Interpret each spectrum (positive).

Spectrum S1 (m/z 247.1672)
83.0599: 3.7; 107.0616: 4.7; 107.9652: 3.5; 124.0868: 100.0 (C6H10N3+); 125.0626: 3.4; 125.0866: 11.2; 133.1023: 5.0; 148.0844: 5.8; 172.9000: 4.3; 181.9312: 5.2
206.1357: 7.1; 247.1691: 25.8
Annotation: Composition C12H19N6+; not identified further. A better scan would help confirm this. Estimated probability 0.94. It comes off at 444 s.

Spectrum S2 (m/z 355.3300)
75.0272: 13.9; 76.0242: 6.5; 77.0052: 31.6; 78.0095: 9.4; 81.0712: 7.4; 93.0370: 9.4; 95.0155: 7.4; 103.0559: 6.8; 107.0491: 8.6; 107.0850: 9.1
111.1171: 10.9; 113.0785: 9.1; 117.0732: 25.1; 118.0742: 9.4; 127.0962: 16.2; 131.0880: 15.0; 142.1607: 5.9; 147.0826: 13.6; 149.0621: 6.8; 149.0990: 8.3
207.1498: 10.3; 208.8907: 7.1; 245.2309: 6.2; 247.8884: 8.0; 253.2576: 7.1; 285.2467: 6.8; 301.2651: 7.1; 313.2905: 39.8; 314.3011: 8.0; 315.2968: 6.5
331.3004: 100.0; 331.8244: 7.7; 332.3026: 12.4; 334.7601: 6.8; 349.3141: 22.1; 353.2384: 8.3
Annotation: Low-mass fragments fit 111.1171 C8H15+, 107.0850 C8H11+. It comes off at 445 s.

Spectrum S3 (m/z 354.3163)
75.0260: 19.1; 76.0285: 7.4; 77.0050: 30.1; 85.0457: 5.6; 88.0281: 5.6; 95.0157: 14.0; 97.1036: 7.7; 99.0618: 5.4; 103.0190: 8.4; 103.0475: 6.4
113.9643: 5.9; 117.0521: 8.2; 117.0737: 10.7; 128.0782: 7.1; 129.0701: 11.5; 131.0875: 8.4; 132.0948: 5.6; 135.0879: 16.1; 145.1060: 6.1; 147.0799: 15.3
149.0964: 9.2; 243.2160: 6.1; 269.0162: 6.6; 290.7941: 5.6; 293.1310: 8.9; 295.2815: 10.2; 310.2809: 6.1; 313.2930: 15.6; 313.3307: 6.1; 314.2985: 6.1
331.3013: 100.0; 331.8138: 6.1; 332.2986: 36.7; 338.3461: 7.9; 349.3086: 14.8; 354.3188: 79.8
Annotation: Low-mass fragments fit 149.0964 C10H13O+, 129.0701 C10H9+. It comes off at 449 s.

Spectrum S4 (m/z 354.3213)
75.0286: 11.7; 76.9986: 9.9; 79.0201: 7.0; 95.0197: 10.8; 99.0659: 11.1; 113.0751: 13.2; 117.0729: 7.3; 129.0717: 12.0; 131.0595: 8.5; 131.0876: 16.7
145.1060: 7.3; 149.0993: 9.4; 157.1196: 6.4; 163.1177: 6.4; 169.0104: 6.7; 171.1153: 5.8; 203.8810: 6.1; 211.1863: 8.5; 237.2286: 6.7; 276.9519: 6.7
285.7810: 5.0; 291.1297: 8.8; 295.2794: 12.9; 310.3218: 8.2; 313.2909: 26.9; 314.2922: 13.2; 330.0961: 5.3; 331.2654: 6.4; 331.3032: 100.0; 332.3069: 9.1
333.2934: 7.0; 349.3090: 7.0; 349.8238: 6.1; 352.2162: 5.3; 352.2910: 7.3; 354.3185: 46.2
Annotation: Low-mass fragments fit 131.0595 C8H7N2+, 99.0659 C3H7N4+. It comes off at 450 s.

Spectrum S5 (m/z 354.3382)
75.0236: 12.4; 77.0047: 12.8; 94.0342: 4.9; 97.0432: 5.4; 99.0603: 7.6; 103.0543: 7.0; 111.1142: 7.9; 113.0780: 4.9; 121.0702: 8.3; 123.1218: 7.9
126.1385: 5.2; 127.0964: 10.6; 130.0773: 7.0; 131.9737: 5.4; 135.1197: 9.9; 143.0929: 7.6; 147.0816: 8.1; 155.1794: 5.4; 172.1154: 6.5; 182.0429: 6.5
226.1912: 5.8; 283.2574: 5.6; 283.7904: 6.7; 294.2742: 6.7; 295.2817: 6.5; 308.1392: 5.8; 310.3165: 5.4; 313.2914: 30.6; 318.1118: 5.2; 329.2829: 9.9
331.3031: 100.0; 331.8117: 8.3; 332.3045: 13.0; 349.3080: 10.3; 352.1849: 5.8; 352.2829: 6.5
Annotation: Best ion formula, uncertain: C22H44NO2+. A better scan would help confirm this. Some main peaks are unassigned, so the spectrum may be mixed. It comes off at 452 s.

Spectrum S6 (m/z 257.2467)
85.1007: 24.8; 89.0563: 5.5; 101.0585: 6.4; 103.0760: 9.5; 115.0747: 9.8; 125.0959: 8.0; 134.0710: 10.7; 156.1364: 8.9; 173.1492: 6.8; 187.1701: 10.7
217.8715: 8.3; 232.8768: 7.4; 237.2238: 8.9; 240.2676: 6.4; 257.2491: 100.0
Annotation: Low-mass fragments fit 103.0760 C5H11O2+, 85.1007 C6H13+. It comes off at 456 s.

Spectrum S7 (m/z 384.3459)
85.1005: 6.2 (C6H13+); 87.0400: 6.2; 97.1037: 11.6; 111.0327: 6.8; 111.1146: 7.3; 114.0906: 7.0 (C6H12NO+); 115.0911: 5.9; 124.0949: 8.1; 142.1194: 8.4; 149.1316: 24.1 (C11H17+)
169.1611: 5.4; 170.1533: 7.6 (C10H20NO+); 171.1359: 7.6; 176.0652: 9.5; 222.2313: 5.9; 223.2342: 5.4; 226.2015: 4.9; 253.1044: 5.7; 268.2623: 4.3 (C17H34NO+); 295.2427: 5.4
303.3024: 7.8 (C22H39+ (loss of CH7NO3)); 321.3181: 8.9; 338.3422: 100.0 (C22H44NO+ (loss of CH2O2)); 339.3551: 26.8; 340.3467: 7.6; 382.4106: 6.5
Annotation: Best ion formula, uncertain: C23H46NO3+. Estimated probability 0.89. It comes off at 461 s.

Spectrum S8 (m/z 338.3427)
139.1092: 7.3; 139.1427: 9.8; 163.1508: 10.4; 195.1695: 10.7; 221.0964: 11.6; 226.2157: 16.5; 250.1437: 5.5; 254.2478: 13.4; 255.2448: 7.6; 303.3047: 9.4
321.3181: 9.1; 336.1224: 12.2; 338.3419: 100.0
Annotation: Best ion formula, uncertain: C22H44NO+. It comes off at 463 s.

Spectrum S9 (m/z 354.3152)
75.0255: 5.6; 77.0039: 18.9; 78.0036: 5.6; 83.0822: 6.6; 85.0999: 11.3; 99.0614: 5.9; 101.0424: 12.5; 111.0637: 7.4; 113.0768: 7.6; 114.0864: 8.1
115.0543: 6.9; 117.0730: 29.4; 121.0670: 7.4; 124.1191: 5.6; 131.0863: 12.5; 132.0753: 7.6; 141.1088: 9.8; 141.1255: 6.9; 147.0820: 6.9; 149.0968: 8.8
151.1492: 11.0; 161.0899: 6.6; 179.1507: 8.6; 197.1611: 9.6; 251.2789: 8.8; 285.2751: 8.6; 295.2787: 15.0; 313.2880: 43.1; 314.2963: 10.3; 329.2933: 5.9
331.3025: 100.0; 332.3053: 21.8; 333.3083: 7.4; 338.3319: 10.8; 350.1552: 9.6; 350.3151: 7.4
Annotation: Low-mass fragments fit 131.0863 C10H11+, 115.0543 C9H7+. It comes off at 472 s.

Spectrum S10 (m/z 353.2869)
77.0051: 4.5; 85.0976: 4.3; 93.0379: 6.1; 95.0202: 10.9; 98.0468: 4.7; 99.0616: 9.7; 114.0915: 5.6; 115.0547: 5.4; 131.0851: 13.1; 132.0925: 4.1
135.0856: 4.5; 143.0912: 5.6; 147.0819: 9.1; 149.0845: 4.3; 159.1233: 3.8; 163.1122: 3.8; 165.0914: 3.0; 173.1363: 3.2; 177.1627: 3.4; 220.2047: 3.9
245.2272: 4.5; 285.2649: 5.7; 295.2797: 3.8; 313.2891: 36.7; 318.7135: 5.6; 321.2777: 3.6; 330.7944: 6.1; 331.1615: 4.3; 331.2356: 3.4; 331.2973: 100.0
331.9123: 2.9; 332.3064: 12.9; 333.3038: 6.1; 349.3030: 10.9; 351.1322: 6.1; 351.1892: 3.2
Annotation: Low-mass fragments fit 131.0851 C10H11+, 115.0547 C9H7+, 114.0915 C6H12NO+. It comes off at 483 s.

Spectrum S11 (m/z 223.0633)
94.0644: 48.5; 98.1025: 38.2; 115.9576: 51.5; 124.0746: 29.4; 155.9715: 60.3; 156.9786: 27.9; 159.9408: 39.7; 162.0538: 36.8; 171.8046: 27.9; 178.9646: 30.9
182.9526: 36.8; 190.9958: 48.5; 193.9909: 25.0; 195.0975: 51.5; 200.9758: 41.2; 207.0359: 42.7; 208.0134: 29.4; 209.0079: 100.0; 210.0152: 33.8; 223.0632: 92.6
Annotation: Best ion formula, uncertain: C9H19S3+. A better scan would help confirm this. Some main peaks are unassigned, so the spectrum may be mixed. It comes off at 491 s.

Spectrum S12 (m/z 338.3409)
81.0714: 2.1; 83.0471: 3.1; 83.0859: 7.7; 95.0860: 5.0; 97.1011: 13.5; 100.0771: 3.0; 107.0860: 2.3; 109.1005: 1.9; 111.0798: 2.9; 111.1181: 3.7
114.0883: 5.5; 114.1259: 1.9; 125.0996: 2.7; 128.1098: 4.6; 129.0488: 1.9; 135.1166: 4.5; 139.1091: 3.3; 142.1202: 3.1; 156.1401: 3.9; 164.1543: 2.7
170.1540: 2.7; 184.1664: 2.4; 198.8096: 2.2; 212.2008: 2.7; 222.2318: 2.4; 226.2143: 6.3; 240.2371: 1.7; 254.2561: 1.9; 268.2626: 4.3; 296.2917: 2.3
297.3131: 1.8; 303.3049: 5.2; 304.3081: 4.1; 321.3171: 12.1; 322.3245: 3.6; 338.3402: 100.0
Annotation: Composition C22H44NO+; not identified further. A better scan would help confirm this. It comes off at 504 s.

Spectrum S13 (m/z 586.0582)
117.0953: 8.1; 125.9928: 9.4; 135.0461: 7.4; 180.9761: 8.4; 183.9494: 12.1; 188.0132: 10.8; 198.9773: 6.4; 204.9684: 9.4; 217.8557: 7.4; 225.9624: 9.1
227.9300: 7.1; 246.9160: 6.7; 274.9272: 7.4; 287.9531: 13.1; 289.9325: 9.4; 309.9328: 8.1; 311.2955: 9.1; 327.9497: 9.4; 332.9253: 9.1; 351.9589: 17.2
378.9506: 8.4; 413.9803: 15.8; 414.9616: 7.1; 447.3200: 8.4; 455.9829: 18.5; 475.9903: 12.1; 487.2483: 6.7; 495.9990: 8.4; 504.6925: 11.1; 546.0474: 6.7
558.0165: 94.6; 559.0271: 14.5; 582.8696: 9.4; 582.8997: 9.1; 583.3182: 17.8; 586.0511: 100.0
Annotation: Best ion formula, uncertain: C23H18BrN9NaO4+. A better scan would help confirm this. It comes off at 518 s.

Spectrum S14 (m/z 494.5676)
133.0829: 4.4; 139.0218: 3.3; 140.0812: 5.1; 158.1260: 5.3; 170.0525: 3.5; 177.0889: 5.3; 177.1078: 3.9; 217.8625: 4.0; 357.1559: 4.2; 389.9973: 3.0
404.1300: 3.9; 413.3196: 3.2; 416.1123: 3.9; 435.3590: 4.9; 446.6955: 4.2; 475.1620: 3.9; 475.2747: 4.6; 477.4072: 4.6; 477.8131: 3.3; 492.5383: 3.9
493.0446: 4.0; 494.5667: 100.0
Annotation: Best ion formula, uncertain: C34H72N+. A better scan would help confirm this. It comes off at 519 s.

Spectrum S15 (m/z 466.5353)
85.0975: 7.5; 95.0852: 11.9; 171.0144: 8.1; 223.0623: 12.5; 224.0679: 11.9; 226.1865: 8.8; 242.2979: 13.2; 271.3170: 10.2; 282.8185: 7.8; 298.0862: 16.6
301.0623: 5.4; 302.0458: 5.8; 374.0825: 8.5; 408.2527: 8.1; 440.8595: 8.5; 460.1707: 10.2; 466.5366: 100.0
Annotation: Best ion formula, uncertain: C32H68N+. A better scan would help confirm this. It comes off at 519 s.

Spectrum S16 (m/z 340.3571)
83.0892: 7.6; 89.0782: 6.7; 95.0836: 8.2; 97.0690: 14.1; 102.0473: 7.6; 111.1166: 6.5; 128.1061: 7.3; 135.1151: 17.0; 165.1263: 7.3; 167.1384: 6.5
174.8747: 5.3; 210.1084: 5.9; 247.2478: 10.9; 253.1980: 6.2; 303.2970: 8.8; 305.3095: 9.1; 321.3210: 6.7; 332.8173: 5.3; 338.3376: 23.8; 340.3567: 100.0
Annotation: Best ion formula, uncertain: C22H46NO+. A better scan would help confirm this. It comes off at 534 s.

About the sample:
Organism listed for the study: Homo sapiens
Acquired on: maXis
Study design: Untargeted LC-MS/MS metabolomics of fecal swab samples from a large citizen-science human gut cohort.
Study: AmericanGut3K dataset
Tags: Fecal
